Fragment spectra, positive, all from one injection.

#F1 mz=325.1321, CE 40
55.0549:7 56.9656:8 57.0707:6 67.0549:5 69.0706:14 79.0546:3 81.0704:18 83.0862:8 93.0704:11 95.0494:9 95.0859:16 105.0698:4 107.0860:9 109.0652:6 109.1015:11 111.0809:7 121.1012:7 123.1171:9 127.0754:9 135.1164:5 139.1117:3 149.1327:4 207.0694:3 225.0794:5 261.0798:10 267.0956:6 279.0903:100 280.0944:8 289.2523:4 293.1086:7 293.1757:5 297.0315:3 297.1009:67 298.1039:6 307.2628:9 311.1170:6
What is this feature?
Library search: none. Formula candidates: C13H25O7S+ 0.24. Neutral losses: C2H4 to 297.1009, C2H6O to 279.0903. Low-mass fragments fit 123.1171 C9H15+, 121.1012 C9H13+, 111.0809 C7H11O+, 109.1015 C8H13+, 109.0652 C7H9O+, 107.0860 C8H11+, 95.0859 C7H11+, 95.0494 C6H7O+, 93.0704 C7H9+, 83.0862 C6H11+, 81.0704 C6H9+, 69.0706 C5H9+, 67.0549 C5H7+, 57.0707 C4H9+, 55.0549 C4H7+. The spectrum may be mixed. Elutes at 381 s.

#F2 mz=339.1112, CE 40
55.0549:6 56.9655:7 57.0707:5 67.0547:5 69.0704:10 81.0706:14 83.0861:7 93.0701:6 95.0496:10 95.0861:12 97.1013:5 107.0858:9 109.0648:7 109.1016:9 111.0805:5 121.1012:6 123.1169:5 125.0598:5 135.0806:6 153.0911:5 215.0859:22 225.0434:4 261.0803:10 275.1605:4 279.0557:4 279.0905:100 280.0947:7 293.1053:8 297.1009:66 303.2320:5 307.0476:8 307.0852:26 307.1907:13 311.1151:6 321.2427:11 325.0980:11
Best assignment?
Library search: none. Formula candidates: C13H23O8S+ 0.39. Neutral losses: C2H2O to 297.1009, C2H4O2 to 279.0905. Low-mass fragments fit 135.0806 C9H11O+, 123.1169 C9H15+, 121.1012 C9H13+, 109.1016 C8H13+, 107.0858 C8H11+, 97.1013 C7H13+, 95.0861 C7H11+, 95.0496 C6H7O+, 93.0701 C7H9+, 83.0861 C6H11+, 81.0706 C6H9+, 69.0704 C5H9+, 67.0547 C5H7+, 55.0549 C4H7+. The spectrum may be mixed. Elutes at 381 s.

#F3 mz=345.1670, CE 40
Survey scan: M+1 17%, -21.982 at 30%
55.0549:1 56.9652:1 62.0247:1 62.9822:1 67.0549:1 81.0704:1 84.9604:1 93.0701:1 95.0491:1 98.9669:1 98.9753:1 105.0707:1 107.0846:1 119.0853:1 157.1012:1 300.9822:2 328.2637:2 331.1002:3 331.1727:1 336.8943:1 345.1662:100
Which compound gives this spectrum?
Tentative composition C18H26NaO5+. This scan alone may not settle the call. Elutes at 381 s.

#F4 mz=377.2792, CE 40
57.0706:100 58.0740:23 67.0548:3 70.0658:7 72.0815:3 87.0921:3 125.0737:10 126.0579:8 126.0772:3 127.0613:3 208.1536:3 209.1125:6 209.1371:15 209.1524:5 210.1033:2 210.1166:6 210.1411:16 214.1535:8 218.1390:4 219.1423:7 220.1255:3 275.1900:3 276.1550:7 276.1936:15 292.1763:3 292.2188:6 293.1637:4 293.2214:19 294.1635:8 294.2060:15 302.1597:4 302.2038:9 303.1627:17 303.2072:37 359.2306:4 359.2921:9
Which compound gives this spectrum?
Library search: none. Formula candidates: C22H37N2O3+ 0.26. Low-mass fragments fit 70.0658 C4H8N+, 57.0706 C4H9+. The spectrum may be mixed. Elutes at 381 s.

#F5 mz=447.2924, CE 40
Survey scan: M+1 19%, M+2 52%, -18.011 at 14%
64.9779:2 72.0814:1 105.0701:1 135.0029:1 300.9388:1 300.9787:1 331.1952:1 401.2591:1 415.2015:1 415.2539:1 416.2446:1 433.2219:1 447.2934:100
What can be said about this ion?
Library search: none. No confident formula. Low-mass fragments fit 105.0701 C8H9+, 72.0814 C4H10N+. Elutes at 381 s.

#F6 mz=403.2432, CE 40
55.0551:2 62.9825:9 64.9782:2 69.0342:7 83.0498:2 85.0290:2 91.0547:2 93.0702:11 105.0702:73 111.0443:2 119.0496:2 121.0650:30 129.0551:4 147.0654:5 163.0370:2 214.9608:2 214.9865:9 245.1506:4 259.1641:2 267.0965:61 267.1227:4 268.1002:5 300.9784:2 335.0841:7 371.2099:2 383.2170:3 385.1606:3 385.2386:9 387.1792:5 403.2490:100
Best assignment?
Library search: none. No confident formula. Low-mass fragments fit 129.0551 C6H9O3+, 121.0650 C8H9O+, 105.0702 C8H9+, 93.0702 C7H9+, 69.0342 C4H5O+. The spectrum may be mixed. Elutes at 381 s.

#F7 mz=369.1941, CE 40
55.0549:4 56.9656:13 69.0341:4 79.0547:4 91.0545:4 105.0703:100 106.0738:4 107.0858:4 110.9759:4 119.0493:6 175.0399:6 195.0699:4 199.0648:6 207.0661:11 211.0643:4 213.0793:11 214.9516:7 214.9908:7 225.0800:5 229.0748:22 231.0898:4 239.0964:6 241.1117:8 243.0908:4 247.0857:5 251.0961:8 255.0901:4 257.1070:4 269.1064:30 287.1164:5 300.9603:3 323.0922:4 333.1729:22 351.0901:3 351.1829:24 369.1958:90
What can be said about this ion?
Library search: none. Formula candidates: C16H33O7S+ 0.86. If right, neutral C16H32O7S, [M+H]+. If C16H33O7S+: peaks explained: 351.1829 C16H31O6S+, 333.1729 C16H29O5S+, 287.1164 C10H23O7S+, 269.1064 C10H21O6S+, 255.0901 C9H19O6S+, 251.0961 C10H19O5S+, 241.1117 C9H21O5S+, 239.0964 C9H19O5S+, 229.0748 C7H17O6S+, 225.0800 C8H17O5S+, 213.0793 C7H17O5S+, 211.0643 C7H15O5S+, 199.0648 C6H15O5S+, 195.0699 C7H15O4S+, 119.0493 C8H7O+, 105.0703 C8H9+. The spectrum may be mixed. Elutes at 382 s.

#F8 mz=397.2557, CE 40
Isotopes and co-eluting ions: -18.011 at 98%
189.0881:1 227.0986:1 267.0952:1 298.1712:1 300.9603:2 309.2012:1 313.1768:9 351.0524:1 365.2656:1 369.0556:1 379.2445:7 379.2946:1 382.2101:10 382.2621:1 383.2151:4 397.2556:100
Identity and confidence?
Composition C20H38NaO6+; not identified further. This scan alone may not settle the call. Elutes at 382 s.

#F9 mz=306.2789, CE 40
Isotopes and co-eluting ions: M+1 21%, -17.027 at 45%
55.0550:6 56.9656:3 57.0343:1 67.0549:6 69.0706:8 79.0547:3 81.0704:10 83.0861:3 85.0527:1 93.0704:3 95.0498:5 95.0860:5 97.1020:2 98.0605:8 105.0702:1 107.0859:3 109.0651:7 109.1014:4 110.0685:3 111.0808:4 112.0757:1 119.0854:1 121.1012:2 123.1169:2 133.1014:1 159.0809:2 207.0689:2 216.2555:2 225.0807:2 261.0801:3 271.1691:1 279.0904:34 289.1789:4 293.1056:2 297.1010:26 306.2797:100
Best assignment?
Composition C20H36NO+; not identified further. This scan alone may not settle the call. Elutes at 382 s.

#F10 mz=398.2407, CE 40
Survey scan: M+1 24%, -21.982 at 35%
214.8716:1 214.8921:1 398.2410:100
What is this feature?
Composition C21H33N3NaO3+; not identified further. Another ion of the same compound would help confirm this. Elutes at 382 s.

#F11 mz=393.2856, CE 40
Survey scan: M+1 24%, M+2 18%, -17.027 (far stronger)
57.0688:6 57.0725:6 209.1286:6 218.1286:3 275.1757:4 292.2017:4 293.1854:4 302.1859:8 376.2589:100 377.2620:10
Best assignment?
Tentatively CC(C)(C)C(=O)Nc1cc(NC(=O)C(C)(C)C)cc(NC(=O)C(C)(C)C)c1 (C21H33N3O3, [M+NH4]+). Class: Benzene and substituted derivatives. (p = 0.66). Elutes at 382 s.
Possible structures for C21H33N3O3 [M+NH4]+ (probability): CC(C)(C)C(=O)Nc1cc(NC(=O)C(C)(C)C)cc(NC(=O)C(C)(C)C)c1: 66%; N-[3,5-bis(2-methylbutanoylamino)phenyl]-2-methylbutanamide, CCC(C)C(=O)Nc1cc(NC(=O)C(C)CC)cc(NC(=O)C(C)CC)c1: 5%; none of these: 29%
Peaks: 376.2589 C21H34N3O3+ (loss of NH3); 293.1854 C16H25N2O3+; 209.1286 C11H17N2O2+

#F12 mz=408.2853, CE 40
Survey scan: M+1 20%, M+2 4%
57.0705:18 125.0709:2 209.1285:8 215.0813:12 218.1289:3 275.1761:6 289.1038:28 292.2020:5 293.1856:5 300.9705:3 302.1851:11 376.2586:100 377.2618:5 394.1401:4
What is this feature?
Tentative composition C22H38N3O4+. Elutes at 383 s.

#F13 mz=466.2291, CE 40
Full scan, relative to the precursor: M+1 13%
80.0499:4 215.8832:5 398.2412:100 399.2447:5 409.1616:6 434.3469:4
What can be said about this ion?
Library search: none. No confident formula. Elutes at 383 s.

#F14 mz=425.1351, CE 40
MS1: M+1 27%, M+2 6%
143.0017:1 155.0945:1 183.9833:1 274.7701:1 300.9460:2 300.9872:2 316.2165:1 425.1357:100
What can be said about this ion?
Composition C22H26KO6+; not identified further. Another ion of the same compound would help confirm this. Elutes at 383 s.

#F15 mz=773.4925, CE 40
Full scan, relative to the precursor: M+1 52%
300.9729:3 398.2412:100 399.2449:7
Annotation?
Tentatively CC(C)(C)C(=O)Nc1cc(NC(=O)C(C)(C)C)cc(NC(=O)C(C)(C)C)c1 (C21H33N3O3, [2M+Na]+). Another ion of the same compound would help confirm this. (p = 0.60). Elutes at 383 s.

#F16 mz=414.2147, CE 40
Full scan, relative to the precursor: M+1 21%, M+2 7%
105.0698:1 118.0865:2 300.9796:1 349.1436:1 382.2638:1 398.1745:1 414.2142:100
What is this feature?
Tentatively CC(C)(C)C(=O)Nc1cc(NC(=O)C(C)(C)C)cc(NC(=O)C(C)(C)C)c1 (C21H33N3O3, [M+K]+). Class: Benzene and substituted derivatives. Another ion of the same compound would help confirm this. (p = 0.61). Elutes at 383 s.
Peaks: 414.2142 C21H33KN3O3+ (precursor); 349.1436 C20H24KNO2+•; 118.0865 C5H12NO2+; 105.0698 C8H9+

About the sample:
Organism or sample type: Triticum aestivum
Mass spectrometer: Thermo Q Exactive HF-X Orbitrap
Sample: material: grain; method: positive polarity, C18; extract: 80% methanol; strain: Zhengmai 7698; cultivar: ZM7698; sample source: wheat grains
Title: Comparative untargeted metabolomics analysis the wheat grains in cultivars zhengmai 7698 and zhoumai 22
